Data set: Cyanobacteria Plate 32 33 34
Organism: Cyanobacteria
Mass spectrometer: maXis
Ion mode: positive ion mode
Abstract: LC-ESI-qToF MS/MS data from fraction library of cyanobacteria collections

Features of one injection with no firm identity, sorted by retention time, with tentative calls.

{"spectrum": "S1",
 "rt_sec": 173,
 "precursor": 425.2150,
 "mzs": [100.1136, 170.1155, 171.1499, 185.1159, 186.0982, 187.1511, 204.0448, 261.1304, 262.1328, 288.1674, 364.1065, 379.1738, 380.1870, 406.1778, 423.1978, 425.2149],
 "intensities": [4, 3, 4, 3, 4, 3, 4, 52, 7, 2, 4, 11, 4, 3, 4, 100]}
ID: Precursor loses C2H6O to 379.1738. Low-mass fragments fit 171.1499 C9H19N2O+.

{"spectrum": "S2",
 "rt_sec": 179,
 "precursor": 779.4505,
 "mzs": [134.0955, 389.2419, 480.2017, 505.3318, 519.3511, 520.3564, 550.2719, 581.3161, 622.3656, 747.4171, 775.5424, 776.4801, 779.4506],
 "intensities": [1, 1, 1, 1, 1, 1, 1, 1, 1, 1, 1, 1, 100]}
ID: [M+Na]+ of C40H64N6O6S; a weak lead is CCC(C)C(C(CC(=O)N1CCCC1C(OC)C(C)C(=O)NC(Cc1ccccc1)c1nccs1)OC)N(C)C(=O)C(NC(=O)C(N)C(C)C)C(C)C or something close to it. Another ion of the same compound would help confirm this. Confidence 0.50.
Assigned peaks: 134.0955 = C9H12N+; 480.2017 = C23H31N5NaO3S+; 779.4506 = precursor

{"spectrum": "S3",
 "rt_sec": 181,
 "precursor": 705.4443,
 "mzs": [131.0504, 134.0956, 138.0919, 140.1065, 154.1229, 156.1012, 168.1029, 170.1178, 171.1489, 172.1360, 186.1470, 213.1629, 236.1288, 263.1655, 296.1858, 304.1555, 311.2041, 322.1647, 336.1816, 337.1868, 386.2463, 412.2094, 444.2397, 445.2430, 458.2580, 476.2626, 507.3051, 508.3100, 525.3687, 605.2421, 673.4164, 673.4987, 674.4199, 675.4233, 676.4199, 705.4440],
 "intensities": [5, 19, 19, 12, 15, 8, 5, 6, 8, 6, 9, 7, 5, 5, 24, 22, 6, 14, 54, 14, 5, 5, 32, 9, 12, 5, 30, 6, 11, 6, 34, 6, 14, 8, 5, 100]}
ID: Precursor loses CH4O to 673.4164. Low-mass fragments fit 168.1029 C9H14NO2+, 138.0919 C8H12NO+.

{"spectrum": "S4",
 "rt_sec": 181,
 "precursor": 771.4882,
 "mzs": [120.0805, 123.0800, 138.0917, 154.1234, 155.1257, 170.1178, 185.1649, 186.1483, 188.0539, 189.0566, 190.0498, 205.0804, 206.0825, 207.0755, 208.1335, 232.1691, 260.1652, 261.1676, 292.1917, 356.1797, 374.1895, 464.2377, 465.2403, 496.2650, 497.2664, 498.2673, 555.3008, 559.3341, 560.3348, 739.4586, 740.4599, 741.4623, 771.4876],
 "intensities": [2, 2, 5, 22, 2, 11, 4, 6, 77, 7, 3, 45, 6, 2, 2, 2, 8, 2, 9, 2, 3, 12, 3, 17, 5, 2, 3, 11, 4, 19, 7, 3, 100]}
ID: Ion C41H67N6O6S+, likely [M+H]+ of C41H66N6O6S; structure open. Class: Peptidomimetics. Confidence 0.98.
Structure candidates for C41H66N6O6S [M+H]+, most likely first: CCC(C)C(C(CC(=O)N1CCCC1C(OC)C(C)C(=O)NC(Cc1ccccc1)c1nccs1)OC)N(C)C(=O)C(NC(=O)C(NC)C(C)C)C(C)C, p=30%; CCC(C)C(C(CC(=O)N1CCCC1C(OC)C(C)C(=O)NC(Cc1ccccc1)c1nccs1)OC)N(C)C(=O)C(NC(=O)C(C)(C)CNC)C(C)C, p=4%; other, p=66%
Assigned peaks: 138.0917 = C8H12NO+; 154.1234 = C9H16NO+; 170.1178 = C9H16NO2+; 185.1649 = C10H21N2O+; 186.1483 = C10H20NO2+; 260.1652 = C16H22NO2+; 292.1917 = C17H26NO3+; 464.2377 = C27H34N3O2S+; 496.2650 = C28H38N3O3S+; 559.3341 = C30H47N4O4S+; 739.4586 = C40H63N6O5S+ (loss of CH4O); 771.4876 = precursor

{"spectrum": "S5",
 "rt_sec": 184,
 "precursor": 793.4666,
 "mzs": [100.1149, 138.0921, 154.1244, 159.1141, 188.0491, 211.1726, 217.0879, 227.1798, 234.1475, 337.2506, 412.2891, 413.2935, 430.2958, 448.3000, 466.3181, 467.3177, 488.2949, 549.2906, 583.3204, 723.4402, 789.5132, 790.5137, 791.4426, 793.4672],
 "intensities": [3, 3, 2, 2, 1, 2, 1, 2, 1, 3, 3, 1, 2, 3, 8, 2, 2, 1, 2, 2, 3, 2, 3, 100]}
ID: Tentative composition C41H66N6NaO6S+. This scan alone may not settle the call. Confidence 0.83.
Structure candidates for C41H66N6O6S [M+Na]+, most likely first: CCC(C)C(C(CC(=O)N1CCCC1C(OC)C(C)C(=O)NC(Cc1ccccc1)c1nccs1)OC)N(C)C(=O)C(NC(=O)C(NC)C(C)C)C(C)C, p=37%; CCC(C)C(C(CC(=O)N1CCCC1C(OC)C(C)C(=O)NC(Cc1ccccc1)c1nccs1)OC)N(C)C(=O)C(NC(=O)C(C)(C)CNC)C(C)C, p=11%; other, p=52%
Assigned peaks: 138.0921 = C8H12NO+; 227.1798 = C17H23+; 793.4672 = precursor

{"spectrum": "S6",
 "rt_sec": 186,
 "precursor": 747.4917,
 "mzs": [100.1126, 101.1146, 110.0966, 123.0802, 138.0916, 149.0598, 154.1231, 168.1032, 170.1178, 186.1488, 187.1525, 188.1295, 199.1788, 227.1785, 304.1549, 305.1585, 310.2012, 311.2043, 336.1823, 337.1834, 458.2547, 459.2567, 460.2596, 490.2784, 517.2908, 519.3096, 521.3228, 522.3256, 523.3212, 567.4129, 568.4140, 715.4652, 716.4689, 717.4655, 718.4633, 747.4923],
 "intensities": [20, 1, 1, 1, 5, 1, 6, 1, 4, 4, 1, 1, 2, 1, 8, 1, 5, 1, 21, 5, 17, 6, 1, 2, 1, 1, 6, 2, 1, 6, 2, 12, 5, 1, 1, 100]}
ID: [M+H]+ of C40H66N4O9; a weak lead is Symplostatin 3, CCC(C)C(C(CC(=O)N1CCCC1C(OC)C(C)C(=O)OC(Cc1ccccc1)C(=O)O)OC)N(C)C(=O)C(NC(=O)C(C(C)C)N(C)C)C(C)C or something close to it. Confidence 0.61.
Structure candidates for C40H66N4O9 [M+H]+, most likely first: Symplostatin 3, CCC(C)C(C(CC(=O)N1CCCC1C(OC)C(C)C(=O)OC(Cc1ccccc1)C(=O)O)OC)N(C)C(=O)C(NC(=O)C(C(C)C)N(C)C)C(C)C, p=61%; other, p=39%
Assigned peaks: 100.1126 = C6H14N+; 110.0966 = C7H12N+; 123.0802 = C8H11O+; 138.0916 = C8H12NO+; 149.0598 = C9H9O2+; 154.1231 = C9H16NO+; 170.1178 = C9H16NO2+; 186.1488 = C10H20NO2+; 227.1785 = C17H23+; 304.1549 = C17H22NO4+; 310.2012 = C17H28NO4+; 336.1823 = C18H26NO5+; 458.2547 = C26H36NO6+; 517.2908 = C28H41N2O7+; 519.3096 = C28H43N2O7+; 521.3228 = C28H45N2O7+; 715.4652 = C39H63N4O8+ (loss of CH4O); 747.4923 = precursor

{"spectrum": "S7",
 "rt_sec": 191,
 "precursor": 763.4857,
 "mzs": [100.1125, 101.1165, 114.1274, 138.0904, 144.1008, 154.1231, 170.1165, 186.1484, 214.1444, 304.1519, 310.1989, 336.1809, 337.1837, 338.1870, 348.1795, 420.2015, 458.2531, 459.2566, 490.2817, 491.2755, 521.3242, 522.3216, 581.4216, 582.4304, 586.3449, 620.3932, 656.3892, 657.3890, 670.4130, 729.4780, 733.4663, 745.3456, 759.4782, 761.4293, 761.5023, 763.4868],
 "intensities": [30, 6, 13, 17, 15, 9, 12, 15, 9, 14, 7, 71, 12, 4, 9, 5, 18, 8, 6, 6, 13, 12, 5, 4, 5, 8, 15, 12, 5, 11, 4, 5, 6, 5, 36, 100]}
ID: Low-mass fragments fit 154.1231 C9H16NO+, 114.1274 C7H16N+, 100.1125 C6H14N+.

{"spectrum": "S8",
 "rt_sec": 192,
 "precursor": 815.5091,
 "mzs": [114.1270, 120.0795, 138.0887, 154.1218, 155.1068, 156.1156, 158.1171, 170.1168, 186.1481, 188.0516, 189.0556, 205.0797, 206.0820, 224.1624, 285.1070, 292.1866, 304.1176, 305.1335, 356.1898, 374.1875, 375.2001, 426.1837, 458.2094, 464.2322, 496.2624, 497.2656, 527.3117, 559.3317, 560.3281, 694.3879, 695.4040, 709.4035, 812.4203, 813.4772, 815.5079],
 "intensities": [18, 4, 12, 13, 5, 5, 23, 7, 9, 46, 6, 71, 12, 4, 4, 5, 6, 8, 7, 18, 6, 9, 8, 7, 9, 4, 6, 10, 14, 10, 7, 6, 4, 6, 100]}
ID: Ion C43H71N6O7S+, likely [M+H]+ of C43H70N6O7S; structure open. Confidence 0.75.
Assigned peaks: 114.1270 = C7H16N+; 154.1218 = C9H16NO+; 155.1068 = C9H15O2+; 158.1171 = C8H16NO2+; 170.1168 = C9H16NO2+; 186.1481 = C10H20NO2+; 205.0797 = C11H13N2S+; 292.1866 = C12H26N3O5+; 496.2624 = C28H38N3O3S+; 559.3317 = C30H47N4O4S+; 560.3281 = C29H46N5O4S+; 695.4040 = C40H59N2O6S+ (loss of C3H12N4O); 815.5079 = precursor

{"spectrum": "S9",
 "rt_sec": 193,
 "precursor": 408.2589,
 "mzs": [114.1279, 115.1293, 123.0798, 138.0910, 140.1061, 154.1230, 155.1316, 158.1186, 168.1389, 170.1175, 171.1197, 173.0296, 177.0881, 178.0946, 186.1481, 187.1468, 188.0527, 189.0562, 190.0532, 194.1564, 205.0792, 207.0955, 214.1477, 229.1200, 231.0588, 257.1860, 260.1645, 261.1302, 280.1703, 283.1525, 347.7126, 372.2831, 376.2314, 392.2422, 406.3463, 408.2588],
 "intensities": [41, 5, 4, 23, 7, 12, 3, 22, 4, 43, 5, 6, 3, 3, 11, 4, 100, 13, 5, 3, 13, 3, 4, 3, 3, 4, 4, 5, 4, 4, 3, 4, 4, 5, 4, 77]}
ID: Tentative formulas, best first: C23H38NO3S+, score 0.11. Low-mass fragments fit 154.1230 C9H16NO+, 114.1279 C7H16N+.

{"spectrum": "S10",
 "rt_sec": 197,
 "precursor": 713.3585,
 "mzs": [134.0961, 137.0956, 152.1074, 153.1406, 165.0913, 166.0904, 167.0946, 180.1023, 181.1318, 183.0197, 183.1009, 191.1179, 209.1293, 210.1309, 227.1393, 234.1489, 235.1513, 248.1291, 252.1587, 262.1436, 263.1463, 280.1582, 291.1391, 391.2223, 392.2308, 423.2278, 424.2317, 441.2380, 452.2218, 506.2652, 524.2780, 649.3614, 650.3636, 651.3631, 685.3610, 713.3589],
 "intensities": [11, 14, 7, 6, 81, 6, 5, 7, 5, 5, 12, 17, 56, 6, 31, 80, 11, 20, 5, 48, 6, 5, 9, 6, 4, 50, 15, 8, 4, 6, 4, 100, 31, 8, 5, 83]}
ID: Tentative composition C37H53N4O8S+. Confidence 0.59.
Assigned peaks: 134.0961 = C9H12N+; 137.0956 = C9H13O+; 152.1074 = C9H14NO+; 165.0913 = C10H13O2+; 166.0904 = C6H16NO2S+; 180.1023 = C10H14NO2+; 183.1009 = C10H15O3+; 191.1179 = C11H15N2O+; 209.1293 = C11H17N2O2+; 227.1393 = C11H19N2O3+; 234.1489 = C14H20NO2+; 248.1291 = C14H18NO3+; 252.1587 = C14H22NO3+; 262.1436 = C15H20NO3+; 280.1582 = C12H26NO4S+; 452.2218 = C22H34N3O5S+; 685.3610 = C36H53N4O7S+ (loss of CO); 713.3589 = precursor

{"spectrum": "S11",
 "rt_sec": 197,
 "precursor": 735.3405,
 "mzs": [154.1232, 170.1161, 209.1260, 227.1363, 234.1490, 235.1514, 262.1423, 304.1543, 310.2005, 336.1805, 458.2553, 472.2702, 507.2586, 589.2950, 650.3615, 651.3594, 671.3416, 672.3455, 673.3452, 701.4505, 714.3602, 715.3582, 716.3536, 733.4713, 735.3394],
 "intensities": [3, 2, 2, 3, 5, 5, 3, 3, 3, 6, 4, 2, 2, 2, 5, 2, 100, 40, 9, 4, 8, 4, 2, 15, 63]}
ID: Ion C37H52N4NaO8S+, likely [M+Na]+ of C37H52N4O8S; structure open. Another ion of the same compound would help confirm this. Confidence 0.87.
Assigned peaks: 234.1490 = C14H20NO2+; 336.1805 = C18H26NO5+; 735.3394 = precursor

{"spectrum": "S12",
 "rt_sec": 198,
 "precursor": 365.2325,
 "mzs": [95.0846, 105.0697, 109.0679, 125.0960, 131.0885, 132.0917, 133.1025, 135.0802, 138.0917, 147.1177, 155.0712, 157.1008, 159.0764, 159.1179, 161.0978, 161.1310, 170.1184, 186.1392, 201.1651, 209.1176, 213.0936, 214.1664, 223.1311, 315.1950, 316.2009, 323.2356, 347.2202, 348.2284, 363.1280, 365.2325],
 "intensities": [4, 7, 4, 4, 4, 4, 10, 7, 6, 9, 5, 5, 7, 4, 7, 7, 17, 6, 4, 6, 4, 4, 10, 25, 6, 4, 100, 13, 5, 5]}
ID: Tentative composition C21H33O5+. Confidence 0.87.
Assigned peaks: 95.0846 = C7H11+; 105.0697 = C8H9+; 125.0960 = C8H13O+; 135.0802 = C9H11O+; 147.1177 = C11H15+; 155.0712 = C8H11O3+; 157.1008 = C12H13+; 209.1176 = C12H17O3+ (loss of C9H16O2); 315.1950 = C20H27O3+ (loss of CH6O2); 347.2202 = C21H31O4+ (loss of H2O); 348.2284 = C21H32O4+•; 365.2325 = precursor

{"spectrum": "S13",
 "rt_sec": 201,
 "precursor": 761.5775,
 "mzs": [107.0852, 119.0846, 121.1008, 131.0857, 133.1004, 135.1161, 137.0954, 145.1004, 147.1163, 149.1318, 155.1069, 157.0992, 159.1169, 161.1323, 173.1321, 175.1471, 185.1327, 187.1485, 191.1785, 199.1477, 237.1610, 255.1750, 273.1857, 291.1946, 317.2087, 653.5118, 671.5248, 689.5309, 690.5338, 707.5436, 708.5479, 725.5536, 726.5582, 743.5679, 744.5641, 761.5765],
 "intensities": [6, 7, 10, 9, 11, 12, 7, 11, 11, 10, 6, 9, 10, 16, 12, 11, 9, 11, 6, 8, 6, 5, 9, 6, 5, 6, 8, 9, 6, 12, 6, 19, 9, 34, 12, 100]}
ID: Ion C42H81O11+, likely [M+H]+ of C42H80O11; structure open. Confidence 0.77.
Structure candidates for C42H80O11 [M+H]+, most likely first: Caylobolide B, CCCCC(C)C1CC(O)CCCC(O)CC(O)CC(O)CCCC(O)CCCC(O)CCCC(O)CCCC(O)CC(O)CCCC(C)=CC(=O)O1, p=12%; other, p=88%
Assigned peaks: 107.0852 = C8H11+; 119.0846 = C9H11+; 121.1008 = C9H13+; 131.0857 = C10H11+; 133.1004 = C10H13+; 135.1161 = C10H15+; 137.0954 = C9H13O+; 145.1004 = C11H13+; 147.1163 = C11H15+; 149.1318 = C11H17+; 155.1069 = C9H15O2+; 159.1169 = C12H15+; 161.1323 = C12H17+; 173.1321 = C13H17+; 175.1471 = C13H19+; 185.1327 = C14H17+; 187.1485 = C14H19+; 191.1785 = C14H23+; 199.1477 = C15H19+; 255.1750 = C18H23O+; 273.1857 = C18H25O2+; 291.1946 = C18H27O3+; 671.5248 = C42H71O6+ (loss of H10O5); 689.5309 = C42H73O7+ (loss of H8O4); 707.5436 = C42H75O8+ (loss of 3 H2O); 725.5536 = C42H77O9+ (loss of 2 H2O); 743.5679 = C42H79O10+ (loss of H2O); 761.5765 = precursor

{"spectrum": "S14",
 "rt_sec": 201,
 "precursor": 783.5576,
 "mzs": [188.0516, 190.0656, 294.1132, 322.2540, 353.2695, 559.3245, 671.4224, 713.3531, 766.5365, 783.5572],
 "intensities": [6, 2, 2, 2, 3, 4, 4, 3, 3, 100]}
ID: Tentative composition C42H80NaO11+. Another ion of the same compound would help confirm this.

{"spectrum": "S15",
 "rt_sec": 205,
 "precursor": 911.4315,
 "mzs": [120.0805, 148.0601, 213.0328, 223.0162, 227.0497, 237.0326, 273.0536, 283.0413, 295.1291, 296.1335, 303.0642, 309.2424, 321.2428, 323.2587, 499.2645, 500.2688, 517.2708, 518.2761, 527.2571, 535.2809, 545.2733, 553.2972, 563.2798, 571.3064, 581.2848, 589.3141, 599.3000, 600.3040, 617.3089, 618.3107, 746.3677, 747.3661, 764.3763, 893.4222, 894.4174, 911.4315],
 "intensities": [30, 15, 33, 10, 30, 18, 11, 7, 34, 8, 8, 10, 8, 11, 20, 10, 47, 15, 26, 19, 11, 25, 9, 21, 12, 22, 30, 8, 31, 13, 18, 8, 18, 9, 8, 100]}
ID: Precursor loses H2O to 893.4222. Low-mass fragments fit 120.0805 C8H10N+.

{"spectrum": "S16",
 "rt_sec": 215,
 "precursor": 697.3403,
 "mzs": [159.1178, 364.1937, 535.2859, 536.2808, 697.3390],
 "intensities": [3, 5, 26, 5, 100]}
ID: Tentative composition C33H54NaO14+. Confidence 0.51.
Assigned peaks: 159.1178 = C12H15+; 535.2859 = C27H44NaO9+ (loss of C6H10O5); 697.3390 = precursor
